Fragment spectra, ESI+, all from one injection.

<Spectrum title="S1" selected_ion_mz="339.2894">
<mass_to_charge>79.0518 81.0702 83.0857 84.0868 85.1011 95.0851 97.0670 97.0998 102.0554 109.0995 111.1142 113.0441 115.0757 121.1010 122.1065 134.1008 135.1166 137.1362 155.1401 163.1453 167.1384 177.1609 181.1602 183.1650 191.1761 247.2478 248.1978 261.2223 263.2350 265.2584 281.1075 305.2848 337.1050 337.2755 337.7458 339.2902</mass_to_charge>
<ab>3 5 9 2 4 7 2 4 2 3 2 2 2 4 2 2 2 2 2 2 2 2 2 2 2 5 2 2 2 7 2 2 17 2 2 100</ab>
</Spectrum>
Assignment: The ion is C21H39O3+. Retention time: 423 s.

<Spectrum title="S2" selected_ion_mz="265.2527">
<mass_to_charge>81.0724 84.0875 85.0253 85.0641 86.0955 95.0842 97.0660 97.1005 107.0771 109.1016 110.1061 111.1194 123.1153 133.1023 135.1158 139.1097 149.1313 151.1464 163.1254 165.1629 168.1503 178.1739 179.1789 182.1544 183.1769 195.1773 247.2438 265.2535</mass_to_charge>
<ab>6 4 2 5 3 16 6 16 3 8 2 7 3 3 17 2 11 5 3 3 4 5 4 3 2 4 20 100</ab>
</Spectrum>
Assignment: Low-mass fragments fit 165.1629 C12H21+, 149.1313 C11H17+, 135.1158 C10H15+, 109.1016 C8H13+, 97.1005 C7H13+. Retention time: 426 s.

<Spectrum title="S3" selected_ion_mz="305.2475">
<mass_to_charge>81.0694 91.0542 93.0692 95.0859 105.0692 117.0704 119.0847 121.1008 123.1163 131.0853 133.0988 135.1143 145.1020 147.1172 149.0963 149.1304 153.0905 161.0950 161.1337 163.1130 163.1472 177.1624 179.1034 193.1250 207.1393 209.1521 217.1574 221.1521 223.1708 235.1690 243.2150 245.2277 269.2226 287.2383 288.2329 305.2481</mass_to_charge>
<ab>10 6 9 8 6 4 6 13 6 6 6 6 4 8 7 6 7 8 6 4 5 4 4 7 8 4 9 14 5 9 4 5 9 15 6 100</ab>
<label>"C6H9+" "C7H7+" "C7H9+" "C7H11+" "C8H9+" "C9H9+" "C9H11+" "C9H13+" "C9H15+" "C10H11+" "" "" "" "C11H15+" "C10H13O+" "" "C9H13O2+" "C11H13O+" "" "" "C12H19+" "C13H21+" "" "" "" "C13H21O2+ (loss of C7H12)" "C15H21O+ (loss of C5H12O)" "C14H21O2+ (loss of C6H12)" "" "C15H23O2+ (loss of C5H10)" "" "" "" "" "" "C20H33O2+ (precursor)"</label>
</Spectrum>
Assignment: The ion is C20H33O2+. Retention time: 427 s.

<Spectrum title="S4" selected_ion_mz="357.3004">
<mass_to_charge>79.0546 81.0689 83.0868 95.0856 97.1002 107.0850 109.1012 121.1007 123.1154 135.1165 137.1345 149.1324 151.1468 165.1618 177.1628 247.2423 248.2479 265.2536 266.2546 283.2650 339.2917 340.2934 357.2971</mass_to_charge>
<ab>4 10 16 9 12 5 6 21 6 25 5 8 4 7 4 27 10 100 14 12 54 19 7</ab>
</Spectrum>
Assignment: The ion is C21H41O4+. Retention time: 427 s.

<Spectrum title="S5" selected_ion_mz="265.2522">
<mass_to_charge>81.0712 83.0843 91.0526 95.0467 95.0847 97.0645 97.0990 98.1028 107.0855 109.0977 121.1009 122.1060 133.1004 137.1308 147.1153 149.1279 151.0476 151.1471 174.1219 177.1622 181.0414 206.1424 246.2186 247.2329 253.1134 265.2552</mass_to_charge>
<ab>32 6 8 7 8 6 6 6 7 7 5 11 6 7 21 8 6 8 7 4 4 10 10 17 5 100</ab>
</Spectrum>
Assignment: Low-mass fragments fit 151.1471 C11H19+, 121.1009 C9H13+, 107.0855 C8H11+, 95.0847 C7H11+, 83.0843 C6H11+. Retention time: 427 s.

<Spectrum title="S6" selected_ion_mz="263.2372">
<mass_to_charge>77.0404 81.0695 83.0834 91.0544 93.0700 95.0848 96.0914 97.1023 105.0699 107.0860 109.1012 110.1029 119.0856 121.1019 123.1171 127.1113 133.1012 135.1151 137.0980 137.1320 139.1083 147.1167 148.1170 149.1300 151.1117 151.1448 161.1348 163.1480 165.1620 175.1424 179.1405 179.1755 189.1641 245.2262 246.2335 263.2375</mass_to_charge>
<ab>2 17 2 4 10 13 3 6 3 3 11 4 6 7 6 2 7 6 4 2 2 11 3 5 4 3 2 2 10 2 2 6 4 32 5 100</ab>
<label>"" "C6H9+" "" "C7H7+" "C7H9+" "C7H11+" "" "" "C8H9+" "C8H11+" "C8H13+" "" "C9H11+" "" "C9H15+" "C8H15O+" "C10H13+" "" "" "C10H17+" "" "C11H15+" "" "" "C10H15O+" "" "" "C12H19+" "" "" "" "" "C14H21+ (loss of C4H10O)" "C18H29+ (loss of H2O)" "C18H30+•" "C18H31O+ (precursor)"</label>
</Spectrum>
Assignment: A weak lead: FA 18:2, C18H32O2, [M+H-H2O]+. Retention time: 428 s.

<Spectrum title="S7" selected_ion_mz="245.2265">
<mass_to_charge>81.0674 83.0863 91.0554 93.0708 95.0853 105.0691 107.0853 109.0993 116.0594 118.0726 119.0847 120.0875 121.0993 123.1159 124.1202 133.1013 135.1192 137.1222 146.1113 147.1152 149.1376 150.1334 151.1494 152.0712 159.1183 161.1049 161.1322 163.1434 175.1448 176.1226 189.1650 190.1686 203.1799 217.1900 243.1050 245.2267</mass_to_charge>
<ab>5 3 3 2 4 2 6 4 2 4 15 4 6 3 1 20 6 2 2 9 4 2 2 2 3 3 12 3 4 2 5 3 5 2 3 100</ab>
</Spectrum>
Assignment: Best ion formula, uncertain: C18H29+. A better scan would help confirm this. Retention time: 428 s.

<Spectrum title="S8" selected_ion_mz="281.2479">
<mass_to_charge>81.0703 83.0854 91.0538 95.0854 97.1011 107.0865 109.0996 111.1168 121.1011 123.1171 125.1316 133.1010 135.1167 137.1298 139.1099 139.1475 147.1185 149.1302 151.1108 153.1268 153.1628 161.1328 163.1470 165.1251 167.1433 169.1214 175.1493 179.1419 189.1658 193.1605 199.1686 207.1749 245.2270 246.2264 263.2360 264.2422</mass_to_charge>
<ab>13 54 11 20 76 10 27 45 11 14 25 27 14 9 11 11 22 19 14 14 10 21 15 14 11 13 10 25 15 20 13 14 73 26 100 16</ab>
<label>"C6H9+" "C6H11+" "C7H7+" "C7H11+" "C7H13+" "" "" "C8H15+" "C9H13+" "C9H15+" "C9H17+" "C10H13+" "C10H15+" "" "" "C10H19+" "" "" "C10H15O+" "C10H17O+" "C11H21+" "" "C12H19+" "" "C11H19O+" "C10H17O2+" "" "C12H19O+" "" "" "C12H23O2+ (loss of C6H10)" "C14H23O+ (loss of C4H10O)" "C18H29+ (loss of 2 H2O)" "" "C18H31O+ (loss of H2O)" ""</label>
</Spectrum>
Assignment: Ion C18H33O2+, likely [M+H]+ of C18H32O2; structure open. Likely class: Fatty Acyls. Retention time: 431 s.

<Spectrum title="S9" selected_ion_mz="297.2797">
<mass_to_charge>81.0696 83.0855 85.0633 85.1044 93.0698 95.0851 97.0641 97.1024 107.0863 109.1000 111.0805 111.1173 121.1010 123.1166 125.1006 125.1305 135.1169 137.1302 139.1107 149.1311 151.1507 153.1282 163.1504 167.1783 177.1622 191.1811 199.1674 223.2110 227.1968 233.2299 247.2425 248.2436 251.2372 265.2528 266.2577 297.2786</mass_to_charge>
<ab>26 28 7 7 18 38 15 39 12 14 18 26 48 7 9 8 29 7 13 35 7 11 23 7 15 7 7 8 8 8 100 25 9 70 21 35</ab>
<label>"C6H9+" "C6H11+" "" "" "C7H9+" "C7H11+" "C6H9O+" "" "" "C8H13+" "C7H11O+" "C8H15+" "C9H13+" "C9H15+" "" "" "C10H15+" "" "C9H15O+" "C11H17+" "" "" "" "C12H23+" "" "" "C12H23O2+ (loss of C7H14)" "" "" "" "C18H31+ (loss of CH6O2)" "" "C17H31O+ (loss of C2H6O)" "C18H33O+ (loss of CH4O)" "" "C19H37O2+ (precursor)"</label>
</Spectrum>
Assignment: Ion C19H37O2+, likely [M+H]+ of C19H36O2; structure open. Likely class: Fatty Acyls. Retention time: 432 s.

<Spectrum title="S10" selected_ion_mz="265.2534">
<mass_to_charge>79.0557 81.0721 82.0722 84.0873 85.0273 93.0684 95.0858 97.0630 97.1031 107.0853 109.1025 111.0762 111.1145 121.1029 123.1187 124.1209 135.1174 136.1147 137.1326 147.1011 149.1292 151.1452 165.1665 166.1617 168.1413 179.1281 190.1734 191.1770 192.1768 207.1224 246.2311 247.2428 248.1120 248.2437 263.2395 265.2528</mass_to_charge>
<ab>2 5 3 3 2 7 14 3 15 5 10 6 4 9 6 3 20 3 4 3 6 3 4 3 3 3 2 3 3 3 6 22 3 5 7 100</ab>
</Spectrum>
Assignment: The ion is C18H33O+. A better scan would help confirm this. Retention time: 432 s.

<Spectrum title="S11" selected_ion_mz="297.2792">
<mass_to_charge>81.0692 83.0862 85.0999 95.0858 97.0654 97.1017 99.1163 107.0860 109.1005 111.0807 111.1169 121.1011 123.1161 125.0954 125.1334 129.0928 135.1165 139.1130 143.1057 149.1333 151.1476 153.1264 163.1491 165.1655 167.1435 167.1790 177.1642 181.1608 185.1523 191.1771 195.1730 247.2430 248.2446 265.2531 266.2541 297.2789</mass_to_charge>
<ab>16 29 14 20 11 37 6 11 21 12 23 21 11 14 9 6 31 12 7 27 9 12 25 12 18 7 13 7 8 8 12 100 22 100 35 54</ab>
<label>"C6H9+" "C6H11+" "C6H13+" "C7H11+" "C6H9O+" "C7H13+" "C7H15+" "C8H11+" "C8H13+" "C7H11O+" "C8H15+" "C9H13+" "C9H15+" "C8H13O+" "" "" "C10H15+" "" "C8H15O2+" "" "C11H19+" "C10H17O+" "" "" "C11H19O+" "C12H23+" "" "" "C11H21O2+" "" "C13H23O+" "" "" "C18H33O+ (loss of CH4O)" "" "C19H37O2+ (precursor)"</label>
</Spectrum>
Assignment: Ion C19H37O2+, likely [M+H]+ of C19H36O2; structure open. Likely class: Fatty Acyls. Retention time: 433 s.

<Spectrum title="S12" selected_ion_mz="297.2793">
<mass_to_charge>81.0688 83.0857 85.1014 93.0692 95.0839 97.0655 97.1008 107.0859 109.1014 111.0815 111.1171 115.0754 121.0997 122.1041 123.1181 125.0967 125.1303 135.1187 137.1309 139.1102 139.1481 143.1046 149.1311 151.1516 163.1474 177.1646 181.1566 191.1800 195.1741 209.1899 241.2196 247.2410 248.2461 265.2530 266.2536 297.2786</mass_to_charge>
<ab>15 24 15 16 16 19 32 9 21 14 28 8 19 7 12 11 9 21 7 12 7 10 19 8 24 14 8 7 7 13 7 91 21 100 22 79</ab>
<label>"C6H9+" "C6H11+" "C6H13+" "C7H9+" "" "" "C7H13+" "C8H11+" "C8H13+" "" "C8H15+" "C6H11O2+" "" "" "" "C8H13O+" "" "" "" "" "C10H19+" "" "C11H17+" "" "C12H19+" "" "" "" "C13H23O+" "C14H25O+ (loss of C5H12O)" "" "C18H31+ (loss of CH6O2)" "" "C18H33O+ (loss of CH4O)" "" "C19H37O2+ (precursor)"</label>
</Spectrum>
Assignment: Ion C19H37O2+, likely [M+H]+ of C19H36O2; structure open. Likely class: Fatty Acyls. Retention time: 434 s.

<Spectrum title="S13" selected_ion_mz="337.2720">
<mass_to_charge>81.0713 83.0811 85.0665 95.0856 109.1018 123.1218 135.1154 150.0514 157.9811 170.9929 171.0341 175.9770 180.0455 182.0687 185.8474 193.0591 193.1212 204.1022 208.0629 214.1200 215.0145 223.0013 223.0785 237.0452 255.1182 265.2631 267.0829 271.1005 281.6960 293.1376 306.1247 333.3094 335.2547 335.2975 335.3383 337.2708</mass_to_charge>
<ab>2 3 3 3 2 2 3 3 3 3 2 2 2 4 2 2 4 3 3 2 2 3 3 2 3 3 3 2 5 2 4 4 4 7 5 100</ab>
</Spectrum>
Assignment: Best ion formula, uncertain: C21H37O3+. A better scan would help confirm this. Retention time: 434 s.

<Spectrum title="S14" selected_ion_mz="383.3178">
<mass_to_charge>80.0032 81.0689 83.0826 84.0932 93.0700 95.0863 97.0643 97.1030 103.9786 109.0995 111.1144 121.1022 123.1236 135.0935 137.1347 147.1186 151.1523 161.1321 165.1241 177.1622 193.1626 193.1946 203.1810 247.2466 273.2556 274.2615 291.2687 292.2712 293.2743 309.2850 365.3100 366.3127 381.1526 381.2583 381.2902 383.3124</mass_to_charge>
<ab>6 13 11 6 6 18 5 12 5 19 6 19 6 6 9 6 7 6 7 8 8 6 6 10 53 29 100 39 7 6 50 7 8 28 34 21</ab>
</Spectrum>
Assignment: The ion is C23H43O4+. A better scan would help confirm this. Retention time: 435 s.

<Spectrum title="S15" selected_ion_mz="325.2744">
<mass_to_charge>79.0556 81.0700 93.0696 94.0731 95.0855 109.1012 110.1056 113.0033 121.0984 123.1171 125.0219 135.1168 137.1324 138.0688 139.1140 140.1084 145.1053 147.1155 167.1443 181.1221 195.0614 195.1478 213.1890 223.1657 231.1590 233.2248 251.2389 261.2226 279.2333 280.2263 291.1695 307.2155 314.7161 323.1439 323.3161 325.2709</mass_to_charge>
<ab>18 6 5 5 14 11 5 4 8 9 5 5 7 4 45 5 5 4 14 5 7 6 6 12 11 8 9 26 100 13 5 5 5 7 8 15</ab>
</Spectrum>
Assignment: The ion is C20H37O3+. A better scan would help confirm this. Retention time: 437 s.

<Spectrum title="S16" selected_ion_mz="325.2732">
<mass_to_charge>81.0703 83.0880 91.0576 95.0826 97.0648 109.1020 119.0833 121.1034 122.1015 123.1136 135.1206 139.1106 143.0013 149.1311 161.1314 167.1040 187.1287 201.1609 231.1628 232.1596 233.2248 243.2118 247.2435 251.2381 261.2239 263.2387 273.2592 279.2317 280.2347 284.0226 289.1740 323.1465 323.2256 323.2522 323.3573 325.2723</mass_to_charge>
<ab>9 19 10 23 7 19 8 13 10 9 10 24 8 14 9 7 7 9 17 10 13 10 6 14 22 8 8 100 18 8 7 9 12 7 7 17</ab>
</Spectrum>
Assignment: The ion is C20H37O3+. Retention time: 438 s.

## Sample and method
Organism: Homo sapiens
Mass spectrometer: impact
Study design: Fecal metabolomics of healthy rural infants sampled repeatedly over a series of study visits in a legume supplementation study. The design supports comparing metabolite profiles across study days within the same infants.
Time: day 2
Method: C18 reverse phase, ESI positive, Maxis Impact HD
Extract: ethanol-water (9:1)
Clinical group: healthy
Material: feces
Title: Malawi Legume Study
Tags: Stool, metabolomics
